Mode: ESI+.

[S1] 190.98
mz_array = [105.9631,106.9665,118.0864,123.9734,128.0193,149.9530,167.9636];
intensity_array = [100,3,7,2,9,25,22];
Reads as inorganic or metal-containing ion. Estimated probability 0.80. Eluted at 36 s.

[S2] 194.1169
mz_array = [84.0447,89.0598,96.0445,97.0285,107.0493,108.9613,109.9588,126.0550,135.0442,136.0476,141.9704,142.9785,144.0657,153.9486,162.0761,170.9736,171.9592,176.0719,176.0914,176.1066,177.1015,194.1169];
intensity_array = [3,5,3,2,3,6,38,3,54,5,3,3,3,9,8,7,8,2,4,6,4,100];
By mass alone: 89.0598 C4H9O2+, 84.0447 C4H6NO+. Eluted at 37 s.

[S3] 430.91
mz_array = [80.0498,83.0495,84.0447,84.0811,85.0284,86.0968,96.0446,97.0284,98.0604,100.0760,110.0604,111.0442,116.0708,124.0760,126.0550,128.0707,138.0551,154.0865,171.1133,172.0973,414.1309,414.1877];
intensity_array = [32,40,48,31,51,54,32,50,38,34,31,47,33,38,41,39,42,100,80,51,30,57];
Reads as inorganic or metal-containing ion. This scan alone may not settle the call. Estimated probability 0.60. Eluted at 37 s.

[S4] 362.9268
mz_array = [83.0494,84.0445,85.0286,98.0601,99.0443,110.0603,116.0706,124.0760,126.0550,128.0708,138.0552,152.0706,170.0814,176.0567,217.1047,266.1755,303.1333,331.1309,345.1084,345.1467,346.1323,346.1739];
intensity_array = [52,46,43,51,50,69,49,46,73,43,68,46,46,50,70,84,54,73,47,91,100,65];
Reads as salt cluster ion (C2H9O10SNa6+). This scan alone may not settle the call. Estimated probability 0.93. Eluted at 37 s.

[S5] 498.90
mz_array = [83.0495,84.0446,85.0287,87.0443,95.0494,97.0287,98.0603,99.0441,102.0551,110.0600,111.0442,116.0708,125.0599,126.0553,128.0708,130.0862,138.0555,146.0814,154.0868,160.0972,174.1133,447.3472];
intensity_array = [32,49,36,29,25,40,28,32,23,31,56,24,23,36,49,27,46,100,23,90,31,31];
Reads as inorganic or metal-containing ion. This scan alone may not settle the call. Estimated probability 0.76. Eluted at 37 s.

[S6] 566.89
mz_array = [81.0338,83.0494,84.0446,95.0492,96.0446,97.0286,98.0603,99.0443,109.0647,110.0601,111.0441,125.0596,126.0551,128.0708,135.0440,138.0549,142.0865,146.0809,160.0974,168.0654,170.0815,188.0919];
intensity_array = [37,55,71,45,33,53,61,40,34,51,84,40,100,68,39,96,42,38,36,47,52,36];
Reads as inorganic or metal-containing ion. This scan alone may not settle the call. Estimated probability 0.76. Eluted at 38 s.

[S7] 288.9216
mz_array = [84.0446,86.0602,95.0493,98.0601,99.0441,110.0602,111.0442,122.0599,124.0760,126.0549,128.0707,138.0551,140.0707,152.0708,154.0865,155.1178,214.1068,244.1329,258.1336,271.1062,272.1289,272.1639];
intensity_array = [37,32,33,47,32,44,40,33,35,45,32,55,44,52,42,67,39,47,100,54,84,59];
Reads as inorganic or metal-containing ion. This scan alone may not settle the call. Estimated probability 0.78. Eluted at 38 s.

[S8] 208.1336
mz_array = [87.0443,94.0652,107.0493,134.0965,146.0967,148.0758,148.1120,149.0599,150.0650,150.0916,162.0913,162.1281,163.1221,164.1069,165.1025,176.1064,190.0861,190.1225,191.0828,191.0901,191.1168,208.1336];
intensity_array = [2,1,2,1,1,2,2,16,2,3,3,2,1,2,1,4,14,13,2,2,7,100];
By mass alone: 162.1281 C11H16N+, 146.0967 C10H12N+, 134.0965 C9H12N+, 94.0652 C6H8N+, 87.0443 C4H7O2+. Eluted at 39 s.

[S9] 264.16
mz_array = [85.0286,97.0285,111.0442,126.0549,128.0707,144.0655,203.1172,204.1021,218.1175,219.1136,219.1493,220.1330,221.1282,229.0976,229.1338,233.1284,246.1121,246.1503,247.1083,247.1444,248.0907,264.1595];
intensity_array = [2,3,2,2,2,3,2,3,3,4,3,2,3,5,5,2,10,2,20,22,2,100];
By mass alone: 144.0655 C6H10NO3+, 85.0286 C4H5O2+. Eluted at 39 s.

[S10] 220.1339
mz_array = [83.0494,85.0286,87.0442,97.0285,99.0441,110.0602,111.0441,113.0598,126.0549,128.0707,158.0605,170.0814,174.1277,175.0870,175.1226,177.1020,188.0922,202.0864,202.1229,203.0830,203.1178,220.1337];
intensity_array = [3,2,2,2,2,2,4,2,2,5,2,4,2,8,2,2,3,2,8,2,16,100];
By mass alone: 87.0442 C4H7O2+, 85.0286 C4H5O2+. Eluted at 40 s.

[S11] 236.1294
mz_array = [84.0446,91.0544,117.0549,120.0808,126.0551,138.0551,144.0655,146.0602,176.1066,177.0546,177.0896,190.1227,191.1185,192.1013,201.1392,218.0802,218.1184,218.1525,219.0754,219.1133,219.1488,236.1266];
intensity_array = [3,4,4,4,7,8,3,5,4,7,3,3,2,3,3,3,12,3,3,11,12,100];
By mass alone: 144.0655 C6H10NO3+, 120.0808 C8H10N+, 117.0549 C5H9O3+, 91.0544 C7H7+, 84.0446 C4H6NO+. Eluted at 40 s.

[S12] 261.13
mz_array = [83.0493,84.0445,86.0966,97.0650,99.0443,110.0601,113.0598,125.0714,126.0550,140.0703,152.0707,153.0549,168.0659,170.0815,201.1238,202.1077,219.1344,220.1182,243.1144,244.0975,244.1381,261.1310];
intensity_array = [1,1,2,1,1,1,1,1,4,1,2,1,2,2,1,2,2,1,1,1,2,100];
By mass alone: 86.0966 C5H12N+, 84.0445 C4H6NO+. Eluted at 41 s.

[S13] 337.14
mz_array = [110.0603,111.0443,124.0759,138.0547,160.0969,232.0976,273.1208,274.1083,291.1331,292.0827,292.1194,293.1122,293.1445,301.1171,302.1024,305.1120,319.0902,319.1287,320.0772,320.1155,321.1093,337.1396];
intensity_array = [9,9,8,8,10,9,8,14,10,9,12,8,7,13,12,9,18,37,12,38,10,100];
No annotation. Eluted at 41 s.

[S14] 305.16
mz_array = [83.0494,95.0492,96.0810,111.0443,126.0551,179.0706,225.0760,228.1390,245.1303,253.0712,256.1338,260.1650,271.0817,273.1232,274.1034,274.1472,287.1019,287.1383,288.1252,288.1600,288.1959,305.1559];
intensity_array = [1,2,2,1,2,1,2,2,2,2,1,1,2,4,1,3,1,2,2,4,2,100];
By mass alone: 96.0810 C6H10N+. Eluted at 41 s.

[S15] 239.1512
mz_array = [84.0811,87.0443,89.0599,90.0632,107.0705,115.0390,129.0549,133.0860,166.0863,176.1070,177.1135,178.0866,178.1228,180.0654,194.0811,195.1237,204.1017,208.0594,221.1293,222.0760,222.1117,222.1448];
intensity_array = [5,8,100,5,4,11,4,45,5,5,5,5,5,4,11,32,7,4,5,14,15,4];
By mass alone: 89.0599 C4H9O2+, 84.0811 C5H10N+. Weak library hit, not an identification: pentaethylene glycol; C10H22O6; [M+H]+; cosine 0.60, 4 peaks. Eluted at 42 s.

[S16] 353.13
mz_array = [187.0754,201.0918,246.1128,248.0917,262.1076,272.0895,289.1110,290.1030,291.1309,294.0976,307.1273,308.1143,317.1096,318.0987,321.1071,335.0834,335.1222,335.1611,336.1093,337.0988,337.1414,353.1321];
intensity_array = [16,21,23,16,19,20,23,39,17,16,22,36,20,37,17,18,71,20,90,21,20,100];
Unassigned. Eluted at 42 s.

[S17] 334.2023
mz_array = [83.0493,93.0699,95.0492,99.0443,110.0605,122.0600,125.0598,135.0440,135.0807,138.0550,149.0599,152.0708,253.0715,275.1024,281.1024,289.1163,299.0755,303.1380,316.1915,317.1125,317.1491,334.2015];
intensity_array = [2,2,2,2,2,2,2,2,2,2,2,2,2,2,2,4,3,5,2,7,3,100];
By mass alone: 93.0699 C7H9+. Eluted at 43 s.

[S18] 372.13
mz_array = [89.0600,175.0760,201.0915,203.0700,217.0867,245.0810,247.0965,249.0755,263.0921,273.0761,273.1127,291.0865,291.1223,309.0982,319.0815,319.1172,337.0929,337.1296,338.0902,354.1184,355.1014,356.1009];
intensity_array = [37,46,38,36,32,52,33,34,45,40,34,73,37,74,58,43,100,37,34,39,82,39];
By mass alone: 89.0600 C4H9O2+. Eluted at 43 s.

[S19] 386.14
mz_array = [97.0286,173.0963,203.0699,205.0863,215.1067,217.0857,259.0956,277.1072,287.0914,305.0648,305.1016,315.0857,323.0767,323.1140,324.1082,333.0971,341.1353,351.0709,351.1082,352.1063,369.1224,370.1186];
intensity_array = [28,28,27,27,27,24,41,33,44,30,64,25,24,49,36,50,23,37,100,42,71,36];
Reads as calcium adduct ion (CaC17H29NO4Cl+). This scan alone may not settle the call. Estimated probability 0.68. Eluted at 44 s.

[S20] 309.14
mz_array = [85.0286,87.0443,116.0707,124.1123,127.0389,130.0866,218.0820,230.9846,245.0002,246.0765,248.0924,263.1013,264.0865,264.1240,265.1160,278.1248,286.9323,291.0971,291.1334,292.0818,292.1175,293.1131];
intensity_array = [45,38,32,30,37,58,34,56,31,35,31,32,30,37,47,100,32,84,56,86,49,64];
By mass alone: 124.1123 C8H14N+, 116.0707 C5H10NO2+, 87.0443 C4H7O2+, 85.0286 C4H5O2+. Eluted at 45 s.

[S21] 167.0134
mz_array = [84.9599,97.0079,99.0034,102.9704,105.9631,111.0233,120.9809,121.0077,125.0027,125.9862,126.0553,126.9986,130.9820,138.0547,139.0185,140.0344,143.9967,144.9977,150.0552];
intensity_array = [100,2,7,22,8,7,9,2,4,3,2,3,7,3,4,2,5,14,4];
Reads as calcium adduct ion (CaC5H7N2O2+). Estimated probability 0.83. Eluted at 45 s.

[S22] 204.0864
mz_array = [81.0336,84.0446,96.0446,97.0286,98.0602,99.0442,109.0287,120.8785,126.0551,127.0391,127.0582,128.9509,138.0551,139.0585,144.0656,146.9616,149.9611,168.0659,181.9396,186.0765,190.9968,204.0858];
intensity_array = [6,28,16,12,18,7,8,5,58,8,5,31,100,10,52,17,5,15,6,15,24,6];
By mass alone: 144.0656 C6H10NO3+, 84.0446 C4H6NO+. Eluted at 45 s.

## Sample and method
Source given for the study: environmental samples
Instrument: Q Exactive
Preparation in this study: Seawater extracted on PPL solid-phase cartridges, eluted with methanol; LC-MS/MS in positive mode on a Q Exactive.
Method: positive mode
Material: seawater dissolved organic matter
Extract: PPL solid-phase extraction
Title: Marine DOM Hawaii K-Bay Survey
Tags: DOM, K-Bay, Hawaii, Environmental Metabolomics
